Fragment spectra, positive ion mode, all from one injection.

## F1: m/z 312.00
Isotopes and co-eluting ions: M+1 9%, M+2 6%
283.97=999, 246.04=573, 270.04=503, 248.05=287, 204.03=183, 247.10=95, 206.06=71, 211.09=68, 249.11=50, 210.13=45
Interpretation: Likely inorganic or metal-containing ion. This scan alone may not settle the call. Retention time: 56.2 min. CE 35.

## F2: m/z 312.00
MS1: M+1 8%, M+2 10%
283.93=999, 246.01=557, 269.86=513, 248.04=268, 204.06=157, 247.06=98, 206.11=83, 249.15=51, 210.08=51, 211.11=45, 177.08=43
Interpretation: Likely inorganic or metal-containing ion. This scan alone may not settle the call. Retention time: 56.4 min. CE 35.

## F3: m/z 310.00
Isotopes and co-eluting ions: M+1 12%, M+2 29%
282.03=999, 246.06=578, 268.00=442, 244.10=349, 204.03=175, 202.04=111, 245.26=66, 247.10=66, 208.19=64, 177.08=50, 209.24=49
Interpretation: Likely inorganic or metal-containing ion. This scan alone may not settle the call. Retention time: 56.3 min. CE 35.

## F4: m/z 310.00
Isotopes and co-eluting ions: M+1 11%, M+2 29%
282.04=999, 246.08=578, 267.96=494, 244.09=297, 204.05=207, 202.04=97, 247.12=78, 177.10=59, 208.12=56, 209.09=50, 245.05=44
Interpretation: Likely inorganic or metal-containing ion. This scan alone may not settle the call. Retention time: 56.3 min. CE 35.

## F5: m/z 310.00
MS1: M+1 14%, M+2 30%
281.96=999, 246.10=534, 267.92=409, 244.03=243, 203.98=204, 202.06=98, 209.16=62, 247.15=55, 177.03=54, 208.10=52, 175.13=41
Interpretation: Likely inorganic or metal-containing ion. This scan alone may not settle the call. Retention time: 56.2 min. CE 35.

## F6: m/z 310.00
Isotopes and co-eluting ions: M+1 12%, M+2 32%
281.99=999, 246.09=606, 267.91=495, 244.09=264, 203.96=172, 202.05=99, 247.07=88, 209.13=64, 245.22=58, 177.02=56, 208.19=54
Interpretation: Likely inorganic or metal-containing ion. This scan alone may not settle the call. Retention time: 56.2 min. CE 35.

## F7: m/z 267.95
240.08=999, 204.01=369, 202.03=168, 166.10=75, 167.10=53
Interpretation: Likely inorganic or metal-containing ion. This scan alone may not settle the call. Retention time: 56.3 min. CE 35.

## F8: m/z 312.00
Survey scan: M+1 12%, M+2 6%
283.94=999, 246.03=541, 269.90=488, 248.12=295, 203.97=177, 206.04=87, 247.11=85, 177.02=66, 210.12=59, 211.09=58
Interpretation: Likely inorganic or metal-containing ion. Retention time: 56.3 min. CE 35.

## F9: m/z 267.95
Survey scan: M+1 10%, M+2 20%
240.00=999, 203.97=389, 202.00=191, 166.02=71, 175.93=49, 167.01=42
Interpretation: Likely inorganic or metal-containing ion. This scan alone may not settle the call. Retention time: 56.2 min. CE 35.

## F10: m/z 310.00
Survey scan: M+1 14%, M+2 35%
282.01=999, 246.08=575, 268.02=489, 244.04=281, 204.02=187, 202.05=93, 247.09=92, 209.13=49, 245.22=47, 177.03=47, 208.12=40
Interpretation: Likely inorganic or metal-containing ion. This scan alone may not settle the call. Retention time: 56.2 min. CE 35.

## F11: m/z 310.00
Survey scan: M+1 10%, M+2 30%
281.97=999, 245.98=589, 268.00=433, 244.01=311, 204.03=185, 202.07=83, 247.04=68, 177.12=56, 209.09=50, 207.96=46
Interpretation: Likely inorganic or metal-containing ion. This scan alone may not settle the call. Retention time: 56.3 min. CE 35.

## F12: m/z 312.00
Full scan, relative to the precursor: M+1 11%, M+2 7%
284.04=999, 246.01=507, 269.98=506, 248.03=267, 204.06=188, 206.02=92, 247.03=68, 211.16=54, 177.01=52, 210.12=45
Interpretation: Likely inorganic or metal-containing ion. This scan alone may not settle the call. Retention time: 56.2 min. CE 35.

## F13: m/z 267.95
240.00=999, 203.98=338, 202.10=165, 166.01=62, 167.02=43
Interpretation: Likely inorganic or metal-containing ion. This scan alone may not settle the call. Retention time: 56.2 min. CE 35.

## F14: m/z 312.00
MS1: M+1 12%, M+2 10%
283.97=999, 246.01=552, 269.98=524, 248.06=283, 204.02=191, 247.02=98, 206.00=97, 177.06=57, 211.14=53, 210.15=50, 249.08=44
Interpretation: Likely inorganic or metal-containing ion. This scan alone may not settle the call. Retention time: 56.3 min. CE 35.

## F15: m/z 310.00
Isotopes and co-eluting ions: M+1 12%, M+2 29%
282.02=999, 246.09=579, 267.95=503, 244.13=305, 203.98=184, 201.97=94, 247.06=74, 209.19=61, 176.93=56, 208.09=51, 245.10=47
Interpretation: Likely inorganic or metal-containing ion. This scan alone may not settle the call. Retention time: 56.4 min. CE 35.

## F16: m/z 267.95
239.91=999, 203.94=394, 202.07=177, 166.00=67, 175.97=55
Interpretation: Likely inorganic or metal-containing ion. Retention time: 56.3 min. CE 35.

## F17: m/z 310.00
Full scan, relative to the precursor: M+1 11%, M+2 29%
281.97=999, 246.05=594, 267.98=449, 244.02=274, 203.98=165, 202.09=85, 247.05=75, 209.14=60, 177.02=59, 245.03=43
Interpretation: Likely inorganic or metal-containing ion. This scan alone may not settle the call. Retention time: 56.3 min. CE 35.

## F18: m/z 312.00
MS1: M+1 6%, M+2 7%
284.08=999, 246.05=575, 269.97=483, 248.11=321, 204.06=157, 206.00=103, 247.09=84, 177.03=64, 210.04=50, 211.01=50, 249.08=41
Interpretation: Likely inorganic or metal-containing ion. This scan alone may not settle the call. Retention time: 56.2 min. CE 35.

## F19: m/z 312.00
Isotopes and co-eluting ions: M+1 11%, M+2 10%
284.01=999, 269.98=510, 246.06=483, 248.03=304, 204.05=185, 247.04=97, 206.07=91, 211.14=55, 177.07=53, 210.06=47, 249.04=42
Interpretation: Likely inorganic or metal-containing ion. This scan alone may not settle the call. Retention time: 56.2 min. CE 35.

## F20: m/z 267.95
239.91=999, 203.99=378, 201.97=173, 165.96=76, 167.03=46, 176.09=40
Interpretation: Likely inorganic or metal-containing ion. Retention time: 56.4 min. CE 35.

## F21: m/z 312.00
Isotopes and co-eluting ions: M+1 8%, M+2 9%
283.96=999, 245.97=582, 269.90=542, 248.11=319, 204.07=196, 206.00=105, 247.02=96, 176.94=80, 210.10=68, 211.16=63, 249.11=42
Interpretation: Likely inorganic or metal-containing ion. This scan alone may not settle the call. Retention time: 56.3 min. CE 35.

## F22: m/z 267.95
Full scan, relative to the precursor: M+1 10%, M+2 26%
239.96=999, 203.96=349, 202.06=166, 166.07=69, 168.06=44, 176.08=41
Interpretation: Likely inorganic or metal-containing ion. This scan alone may not settle the call. Retention time: 56.2 min. CE 35.

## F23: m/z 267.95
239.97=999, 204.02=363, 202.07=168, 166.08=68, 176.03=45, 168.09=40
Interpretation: Likely inorganic or metal-containing ion. This scan alone may not settle the call. Retention time: 56.3 min. CE 35.

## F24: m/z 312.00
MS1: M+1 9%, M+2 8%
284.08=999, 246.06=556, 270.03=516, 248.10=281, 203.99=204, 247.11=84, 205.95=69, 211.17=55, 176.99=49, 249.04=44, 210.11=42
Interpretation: Likely inorganic or metal-containing ion. This scan alone may not settle the call. Retention time: 56.3 min. CE 35.

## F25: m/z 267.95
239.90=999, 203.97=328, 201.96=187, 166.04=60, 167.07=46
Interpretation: Likely inorganic or metal-containing ion. This scan alone may not settle the call. Retention time: 56.2 min. CE 35.

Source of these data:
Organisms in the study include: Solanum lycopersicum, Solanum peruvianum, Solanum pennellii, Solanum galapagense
Instrument: LTQ-FT (Thermo Fisher Scientific)
Sample metadata: tissue: fruit; cultivar: LA1777; organism: Solanum habrochaites
Data set: Comparison of fruit metabolites among tomato varieties 2
